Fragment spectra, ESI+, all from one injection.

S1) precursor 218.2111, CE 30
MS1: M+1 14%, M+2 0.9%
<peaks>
218.2113 | 100% (C12H28NO2+ (precursor))
200.2007 | 5% (C12H26NO+ loss of H2O)
106.0865 | 4% (C4H12NO2+)
88.0761 | 3% (C4H10NO+)
102.0917 | 1% (C5H12NO+)
70.0657 | 1% (C4H8N+)
57.0705 | 1% (C4H9+)
71.0861 | 1% (C5H11+)
174.1850 | 1% (C10H24NO+ loss of C2H4O)
</peaks>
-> Tentatively 2-[2-hydroxyethyl(octyl)amino]ethanol, CCCCCCCCN(CCO)CCO (C12H27NO2, [M+H]+). Likely class: Organonitrogen compounds. (p = 0.59). Elutes at 3.2 min.
Ranked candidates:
2-[2-hydroxyethyl(octyl)amino]ethanol, CCCCCCCCN(CCO)CCO as [M+H]+ 0.59
Dodecanoic acid, CCCCCCCCCCCC(=O)O as [M+NH4]+ 0.07
something else 0.34

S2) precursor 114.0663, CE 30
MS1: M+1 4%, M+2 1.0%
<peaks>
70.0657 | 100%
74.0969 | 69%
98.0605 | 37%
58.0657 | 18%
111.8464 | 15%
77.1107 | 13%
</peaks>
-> Tentative composition C4H8N3O+. Some main peaks are unassigned, so the spectrum may be mixed. Elutes at 3.2 min.

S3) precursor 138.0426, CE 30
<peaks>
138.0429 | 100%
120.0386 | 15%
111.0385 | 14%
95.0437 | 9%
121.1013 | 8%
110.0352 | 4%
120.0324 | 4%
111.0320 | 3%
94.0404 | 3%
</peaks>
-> Fragments with one fitting formula: 110.0352 C4H4N3O+. No formula scored well. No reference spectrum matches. The spectrum may be mixed. Elutes at 3.3 min.

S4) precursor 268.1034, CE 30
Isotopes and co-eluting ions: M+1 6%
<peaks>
136.0618 | 100% (C5H6N5+)
</peaks>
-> Tentatively Adenosine, Nc1ncnc2c1ncn2C1OC(CO)C(O)C1O (C10H13N5O4, [M+H]+). A better scan would help confirm this. (p = 0.63). Elutes at 3.3 min.
Ranked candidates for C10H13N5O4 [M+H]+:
Adenosine, Nc1ncnc2c1ncn2C1OC(CO)C(O)C1O 0.63
something else 0.37

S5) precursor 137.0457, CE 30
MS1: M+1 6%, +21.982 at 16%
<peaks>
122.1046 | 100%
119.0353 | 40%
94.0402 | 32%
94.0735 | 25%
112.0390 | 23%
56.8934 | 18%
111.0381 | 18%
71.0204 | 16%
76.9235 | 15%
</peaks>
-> C5H5N4O+; most likely C5H4N4O as [M+H]+. No structure assigned. Some main peaks are unassigned, so the spectrum may be mixed. Elutes at 3.3 min.

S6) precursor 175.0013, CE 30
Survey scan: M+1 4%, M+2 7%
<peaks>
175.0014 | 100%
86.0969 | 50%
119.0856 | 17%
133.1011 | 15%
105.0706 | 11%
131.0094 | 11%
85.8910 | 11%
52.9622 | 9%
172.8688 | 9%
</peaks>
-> Tentative composition C5H4KN4O+. Another ion of the same compound would help confirm this. Elutes at 3.3 min.

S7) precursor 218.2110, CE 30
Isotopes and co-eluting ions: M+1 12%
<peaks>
218.2113 | 100% (C12H28NO2+ (precursor))
200.2007 | 5% (C12H26NO+ loss of H2O)
106.0866 | 3% (C4H12NO2+)
88.0762 | 3% (C4H10NO+)
102.0917 | 1% (C5H12NO+)
70.0657 | 1% (C4H8N+)
57.0705 | 1% (C4H9+)
71.0861 | 1% (C5H11+)
</peaks>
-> Tentatively 2-[2-hydroxyethyl(octyl)amino]ethanol, CCCCCCCCN(CCO)CCO (C12H27NO2, [M+H]+). Likely class: Organonitrogen compounds. (p = 0.58). Elutes at 3.3 min.
Ranked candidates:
2-[2-hydroxyethyl(octyl)amino]ethanol, CCCCCCCCN(CCO)CCO as [M+H]+ 0.58
Dodecanoic acid, CCCCCCCCCCCC(=O)O as [M+NH4]+ 0.07
something else 0.35

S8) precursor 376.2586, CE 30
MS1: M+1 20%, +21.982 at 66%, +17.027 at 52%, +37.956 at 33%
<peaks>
376.2590 | 100% (C21H34N3O3+ (precursor))
302.1859 | 9% (C17H24N3O2+ loss of C4H10O)
293.1854 | 7% (C16H25N2O3+ loss of C5H9N)
292.2015 | 3% (C16H26N3O2+ loss of C5H8O)
358.2482 | 2% (C21H32N3O2+ loss of H2O)
209.1282 | 2% (C11H17N2O2+)
57.0705 | 2% (C4H9+)
275.1748 | 1% (C16H23N2O2+)
</peaks>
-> [M+H]+ of C21H33N3O3, probably CC(C)(C)C(=O)Nc1cc(NC(=O)C(C)(C)C)cc(NC(=O)C(C)(C)C)c1. Likely class: Benzene and substituted derivatives. (p = 0.76). Elutes at 3.3 min.
Ranked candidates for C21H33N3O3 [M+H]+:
CC(C)(C)C(=O)Nc1cc(NC(=O)C(C)(C)C)cc(NC(=O)C(C)(C)C)c1 0.76
something else 0.24

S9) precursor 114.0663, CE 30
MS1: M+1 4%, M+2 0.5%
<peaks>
114.0664 | 100% (C4H8N3O+ (precursor))
86.0717 | 13% (C3H8N3+ loss of CO)
72.0450 | 1% (C3H6NO+ loss of CH2N2)
</peaks>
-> [M+H]+ of C4H7N3O; a weak lead is Creatinine, CN1CC(=O)NC1=N or something close to it. (p = 0.68). Elutes at 3.3 min.
Ranked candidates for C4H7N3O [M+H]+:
Creatinine, CN1CC(=O)NC1=N 0.36
something else 0.64

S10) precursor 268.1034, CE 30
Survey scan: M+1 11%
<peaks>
136.0618 | 100% (C5H6N5+)
</peaks>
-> The ion is C10H14N5O4+. A better scan would help confirm this. (p = 0.96). Elutes at 3.3 min.
Ranked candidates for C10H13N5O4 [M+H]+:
2-(hydroxymethyl)-5-(2-imino-1H-purin-9-yl)oxolane-3,4-diol, N=c1nc2c(c[nH]1)ncn2C1OC(CO)C(O)C1O 0.10
Adenosine, Nc1ncnc2c1ncn2C1OC(CO)C(O)C1O 0.06
Nc1nncc2c1ncn2C1OC(CO)C(O)C1O 0.04
something else 0.80

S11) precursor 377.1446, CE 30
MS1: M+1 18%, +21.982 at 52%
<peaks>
243.0874 | 100%
377.1450 | 61% (C17H21N4O6+ (precursor))
303.1893 | 13%
294.1891 | 9%
99.0444 | 8% (C5H7O2+)
359.1346 | 7% (C17H19N4O5+ loss of H2O)
69.0341 | 5% (C4H5O+)
</peaks>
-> [M+H]+ of C17H20N4O6, probably Riboflavin, Cc1cc2nc3c(=O)[nH]c(=O)nc-3n(CC(O)C(O)C(O)CO)c2cc1C. Likely class: Pteridines and derivatives. (p = 0.88). Elutes at 3.3 min.
Ranked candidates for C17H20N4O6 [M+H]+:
Riboflavin, Cc1cc2nc3c(=O)[nH]c(=O)nc-3n(CC(O)C(O)C(O)CO)c2cc1C 0.88
something else 0.12

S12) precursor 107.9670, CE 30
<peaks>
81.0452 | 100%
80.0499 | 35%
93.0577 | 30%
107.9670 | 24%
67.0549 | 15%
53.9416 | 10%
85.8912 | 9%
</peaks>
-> No formula scored well. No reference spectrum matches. Elutes at 3.4 min.

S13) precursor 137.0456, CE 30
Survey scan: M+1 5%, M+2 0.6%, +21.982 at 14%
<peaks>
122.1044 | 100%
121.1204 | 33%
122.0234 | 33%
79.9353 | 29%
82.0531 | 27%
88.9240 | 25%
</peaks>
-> The ion is C5H5N4O+. A better scan would help confirm this. Some main peaks are unassigned, so the spectrum may be mixed. Elutes at 3.4 min.

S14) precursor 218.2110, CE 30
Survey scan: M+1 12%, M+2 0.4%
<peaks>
218.2113 | 100% (C12H28NO2+ (precursor))
200.2007 | 5% (C12H26NO+ loss of H2O)
106.0865 | 3% (C4H12NO2+)
88.0762 | 3% (C4H10NO+)
102.0917 | 1% (C5H12NO+)
70.0658 | 1% (C4H8N+)
174.1851 | 1% (C10H24NO+ loss of C2H4O)
</peaks>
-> Tentatively 2-[2-hydroxyethyl(octyl)amino]ethanol, CCCCCCCCN(CCO)CCO (C12H27NO2, [M+H]+). Likely class: Organonitrogen compounds. (p = 0.57). Elutes at 3.4 min.
Ranked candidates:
2-[2-hydroxyethyl(octyl)amino]ethanol, CCCCCCCCN(CCO)CCO as [M+H]+ 0.57
Dodecanoic acid, CCCCCCCCCCCC(=O)O as [M+NH4]+ 0.07
something else 0.36

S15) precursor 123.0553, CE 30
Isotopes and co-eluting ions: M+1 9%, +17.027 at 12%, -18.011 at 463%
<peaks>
123.0554 | 100% (C6H7N2O+ (precursor))
80.0500 | 18% (C5H6N+ loss of HNCO)
96.0448 | 5% (C5H6NO+ loss of HCN)
106.0291 | 2% (C6H4NO+ loss of NH3)
78.0344 | 1% (C5H4N+ loss of CH3NO)
</peaks>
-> Likely Nicotinamide, NC(=O)c1cccnc1 or a close isomer (C6H6N2O, [M+H]+). Likely class: Pyridines and derivatives. (p = 0.72). Elutes at 3.4 min.
Ranked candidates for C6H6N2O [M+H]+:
Nicotinamide, NC(=O)c1cccnc1 0.45
something else 0.55

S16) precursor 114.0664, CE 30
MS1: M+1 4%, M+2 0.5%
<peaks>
114.0664 | 100% (C4H8N3O+ (precursor))
86.0717 | 16% (C3H8N3+ loss of CO)
72.0450 | 1% (C3H6NO+ loss of CH2N2)
</peaks>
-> [M+H]+ of C4H7N3O; a weak lead is Creatinine, CN1CC(=O)NC1=N or something close to it. (p = 0.68). Elutes at 3.4 min.
Ranked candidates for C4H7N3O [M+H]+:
Creatinine, CN1CC(=O)NC1=N 0.36
something else 0.64

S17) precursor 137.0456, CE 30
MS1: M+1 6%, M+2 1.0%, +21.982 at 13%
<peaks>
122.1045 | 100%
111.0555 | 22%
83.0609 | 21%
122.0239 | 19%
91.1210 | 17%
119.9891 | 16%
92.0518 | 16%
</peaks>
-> The ion is C5H5N4O+. A better scan would help confirm this. Some main peaks are unassigned, so the spectrum may be mixed. Elutes at 3.4 min.

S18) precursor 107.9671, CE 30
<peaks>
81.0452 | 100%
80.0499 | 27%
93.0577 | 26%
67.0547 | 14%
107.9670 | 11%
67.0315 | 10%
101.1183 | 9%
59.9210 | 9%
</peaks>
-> No formula scored well. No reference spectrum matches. Elutes at 3.4 min.

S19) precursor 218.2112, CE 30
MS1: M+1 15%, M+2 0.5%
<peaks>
218.2112 | 100% (C12H28NO2+ (precursor))
200.2006 | 5% (C12H26NO+ loss of H2O)
106.0865 | 4% (C4H12NO2+)
88.0761 | 3% (C4H10NO+)
102.0917 | 1% (C5H12NO+)
70.0657 | 1% (C4H8N+)
71.0861 | 1% (C5H11+)
</peaks>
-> Tentatively 2-[2-hydroxyethyl(octyl)amino]ethanol, CCCCCCCCN(CCO)CCO (C12H27NO2, [M+H]+). Likely class: Organonitrogen compounds. (p = 0.58). Elutes at 3.4 min.
Ranked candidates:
2-[2-hydroxyethyl(octyl)amino]ethanol, CCCCCCCCN(CCO)CCO as [M+H]+ 0.58
Dodecanoic acid, CCCCCCCCCCCC(=O)O as [M+NH4]+ 0.07
something else 0.35

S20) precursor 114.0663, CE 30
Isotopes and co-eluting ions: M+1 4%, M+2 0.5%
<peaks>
114.0664 | 100% (C4H8N3O+ (precursor))
86.0717 | 15% (C3H8N3+ loss of CO)
72.0449 | 2% (C3H6NO+ loss of CH2N2)
</peaks>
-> [M+H]+ of C4H7N3O; a weak lead is Creatinine, CN1CC(=O)NC1=N or something close to it. (p = 0.68). Elutes at 3.5 min.
Ranked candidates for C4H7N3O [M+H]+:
Creatinine, CN1CC(=O)NC1=N 0.36
something else 0.64

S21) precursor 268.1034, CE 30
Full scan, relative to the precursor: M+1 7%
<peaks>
136.0617 | 100% (C5H6N5+)
</peaks>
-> The ion is C10H14N5O4+. A better scan would help confirm this. (p = 0.97). Elutes at 3.5 min.
Ranked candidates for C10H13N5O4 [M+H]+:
2-(hydroxymethyl)-5-(2-imino-1H-purin-9-yl)oxolane-3,4-diol, N=c1nc2c(c[nH]1)ncn2C1OC(CO)C(O)C1O 0.10
Adenosine, Nc1ncnc2c1ncn2C1OC(CO)C(O)C1O 0.09
Nc1nncc2c1ncn2C1OC(CO)C(O)C1O 0.04
something else 0.77

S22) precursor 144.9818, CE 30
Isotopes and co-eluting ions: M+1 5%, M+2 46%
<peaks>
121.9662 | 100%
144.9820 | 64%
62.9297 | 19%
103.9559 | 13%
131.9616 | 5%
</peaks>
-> Likely inorganic or metal-containing ion. (p = 0.80). Elutes at 3.5 min.

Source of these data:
Organism or sample type: Mus musculus
Instrument: Thermo Q Exactive HF-X Orbitrap
Study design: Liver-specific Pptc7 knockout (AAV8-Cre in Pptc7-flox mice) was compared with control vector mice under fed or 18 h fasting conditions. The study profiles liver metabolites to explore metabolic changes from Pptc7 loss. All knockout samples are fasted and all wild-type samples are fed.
Treatment: fasting 18 h
Extract: acetonitrile/methanol/water 4/4/2
Genotype: hepatic Pptc7 knockout
Method: HILIC positive mode
Material: Liver
Title: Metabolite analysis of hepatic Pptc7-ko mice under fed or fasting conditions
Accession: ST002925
